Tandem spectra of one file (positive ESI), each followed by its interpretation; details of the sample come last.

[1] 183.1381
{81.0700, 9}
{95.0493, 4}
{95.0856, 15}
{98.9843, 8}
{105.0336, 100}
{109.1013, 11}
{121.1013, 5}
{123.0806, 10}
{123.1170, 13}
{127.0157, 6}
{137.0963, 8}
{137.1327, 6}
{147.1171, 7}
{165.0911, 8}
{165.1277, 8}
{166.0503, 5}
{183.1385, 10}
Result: Likely formula C11H18O2 ([M+H]+, ion C11H19O2+). RT 6.8 min.

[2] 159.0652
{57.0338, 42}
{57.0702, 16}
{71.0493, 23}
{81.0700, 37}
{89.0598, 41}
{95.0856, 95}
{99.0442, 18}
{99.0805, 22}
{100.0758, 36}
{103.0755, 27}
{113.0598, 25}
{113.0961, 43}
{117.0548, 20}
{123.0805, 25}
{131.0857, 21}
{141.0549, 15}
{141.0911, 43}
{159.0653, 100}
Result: Likely formula C7H10O4 ([M+H]+, ion C7H11O4+). Estimated probability 0.83. RT 6.9 min.
Peak formulas, by exact mass: 57.0338 C3H5O+ | 57.0702 C4H9+ | 71.0493 C4H7O+ | 81.0700 C6H9+ | 89.0598 C4H9O2+ | 99.0442 C5H7O2+ | 103.0755 C5H11O2+ | 113.0598 C6H9O2+ | 117.0548 C5H9O3+ | 141.0549 C7H9O3+ | 159.0653 C7H11O4+ (precursor)

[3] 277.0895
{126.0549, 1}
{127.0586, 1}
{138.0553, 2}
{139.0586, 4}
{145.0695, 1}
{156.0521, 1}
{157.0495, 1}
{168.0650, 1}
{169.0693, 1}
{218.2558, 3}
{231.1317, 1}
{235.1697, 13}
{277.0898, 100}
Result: Tentative composition C9H18NaO8+. Another ion of the same compound would help confirm this. RT 6.7 min.

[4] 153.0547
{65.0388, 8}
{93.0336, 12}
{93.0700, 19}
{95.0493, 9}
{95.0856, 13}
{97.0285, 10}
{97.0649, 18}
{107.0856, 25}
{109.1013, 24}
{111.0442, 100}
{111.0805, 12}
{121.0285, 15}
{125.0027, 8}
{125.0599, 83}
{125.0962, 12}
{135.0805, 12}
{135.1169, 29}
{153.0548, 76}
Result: Likely formula C8H8O3 ([M+H]+, ion C8H9O3+). Estimated probability 0.75. RT 6.9 min.
Peak formulas, by exact mass: 65.0388 C5H5+ | 93.0336 C6H5O+ | 95.0493 C6H7O+ | 97.0285 C5H5O2+ | 97.0649 C6H9O+ | 111.0442 C6H7O2+ | 121.0285 C7H5O2+ | 125.0599 C7H9O2+ | 153.0548 C8H9O3+ (precursor)

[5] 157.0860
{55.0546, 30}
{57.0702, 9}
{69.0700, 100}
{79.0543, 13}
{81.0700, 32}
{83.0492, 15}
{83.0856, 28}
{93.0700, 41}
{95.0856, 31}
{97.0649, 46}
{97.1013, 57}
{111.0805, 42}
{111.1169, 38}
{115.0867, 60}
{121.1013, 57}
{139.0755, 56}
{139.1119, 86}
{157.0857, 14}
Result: Likely formula C8H12O3 ([M+H]+, ion C8H13O3+). Estimated probability 0.76. RT 6.8 min.
Peak formulas, by exact mass: 55.0546 C4H7+ | 57.0702 C4H9+ | 69.0700 C5H9+ | 79.0543 C6H7+ | 81.0700 C6H9+ | 83.0492 C5H7O+ | 83.0856 C6H11+ | 93.0700 C7H9+ | 95.0856 C7H11+ | 97.0649 C6H9O+ | 111.0805 C7H11O+ | 139.0755 C8H11O2+ | 157.0857 C8H13O3+ (precursor)

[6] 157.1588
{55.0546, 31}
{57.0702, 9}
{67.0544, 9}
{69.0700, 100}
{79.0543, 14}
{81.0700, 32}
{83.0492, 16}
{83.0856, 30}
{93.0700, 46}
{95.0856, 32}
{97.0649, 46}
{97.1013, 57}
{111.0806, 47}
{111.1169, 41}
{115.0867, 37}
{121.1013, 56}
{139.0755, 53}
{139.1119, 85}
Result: Likely formula C10H20O ([M+H]+, ion C10H21O+). RT 6.8 min.

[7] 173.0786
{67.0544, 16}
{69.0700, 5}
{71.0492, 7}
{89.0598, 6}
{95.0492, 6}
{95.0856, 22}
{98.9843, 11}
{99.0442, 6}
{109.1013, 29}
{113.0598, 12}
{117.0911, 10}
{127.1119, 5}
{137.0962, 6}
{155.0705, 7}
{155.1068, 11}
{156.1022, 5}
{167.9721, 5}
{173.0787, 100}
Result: Likely formula C6H14O4 ([M+Na]+, ion C6H14NaO4+). RT 6.7 min.

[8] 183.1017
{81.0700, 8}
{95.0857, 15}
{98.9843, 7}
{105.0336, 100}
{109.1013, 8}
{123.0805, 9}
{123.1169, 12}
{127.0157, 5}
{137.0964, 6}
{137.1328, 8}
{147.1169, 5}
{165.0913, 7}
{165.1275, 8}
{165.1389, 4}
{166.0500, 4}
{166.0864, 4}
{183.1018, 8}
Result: Likely formula C10H14O3 ([M+H]+, ion C10H15O3+). Estimated probability 0.82. RT 6.8 min.
Peak formulas, by exact mass: 81.0700 C6H9+ | 95.0857 C7H11+ | 105.0336 C7H5O+ | 109.1013 C8H13+ | 123.0805 C8H11O+ | 137.0964 C9H13O+ | 165.0913 C10H13O2+ | 183.1018 C10H15O3+ (precursor)

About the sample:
Listed for the study as a whole: Synechococcus, environmental samples
Acquired on: Q Exactive HF
Preparation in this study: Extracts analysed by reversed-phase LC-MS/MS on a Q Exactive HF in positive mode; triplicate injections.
Material: algae extract
Method: positive mode LC-MS/MS, Q Exactive HF
Project: DOM Interlab-LCMS 2021 - Lab24
MassIVE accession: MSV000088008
